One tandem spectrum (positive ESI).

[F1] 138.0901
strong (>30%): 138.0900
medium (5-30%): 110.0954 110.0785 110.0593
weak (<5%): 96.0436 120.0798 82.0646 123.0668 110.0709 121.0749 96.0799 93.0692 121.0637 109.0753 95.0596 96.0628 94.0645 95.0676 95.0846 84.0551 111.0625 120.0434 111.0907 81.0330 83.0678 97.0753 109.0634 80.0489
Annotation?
C8H12NO+; most likely C8H11NO as [M+H]+. No structure assigned. This scan alone may not settle the call. Estimated probability 0.88. RT = 47 s.
Candidates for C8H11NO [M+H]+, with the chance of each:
- 0.14 o-phenetidine, CCOc1ccccc1N
- 0.04 2-cyclobutyl-4-methyl-1,3-oxazole, Cc1coc(C2CCC2)n1
- 0.04 4-ethoxycyclohexa-2,4-dien-1-imine, CCOC1=CCC(=N)C=C1
- 0.78 something else
Peak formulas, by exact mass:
- 80.0489 C5H6N+ (C3H6O lost)
- 81.0330 C5H5O+ (C3H7N lost)
- 82.0646 C5H8N+ (C3H4O lost)
- 93.0692 C7H9+ (CH3NO lost)
- 94.0645 C6H8N+ (C2H4O lost)
- 95.0846 C7H11+ (HNCO lost)
- 96.0436 C5H6NO+ (C3H6 lost)
- 96.0799 C6H10N+ (C2H2O lost)
- 109.0634 C7H9O+ (CH3N lost)
- 110.0593 C6H8NO+ (C2H4 lost)
- 110.0954 C7H12N+ (CO lost)
- 120.0798 C8H10N+ (H2O lost)
- 121.0637 C8H9O+ (NH3 lost)
- 123.0668 C7H9NO+•
- 138.0900 C8H12NO+ precursor

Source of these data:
Organism or sample type: Homo sapiens
Mass spectrometer: Q Exactive
Material: tooth powder
Extract: methanol-water (1:1)
Clinical group: no disease reported
Method: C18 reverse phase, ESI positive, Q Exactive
Project: phase2 1000 teeth
MassIVE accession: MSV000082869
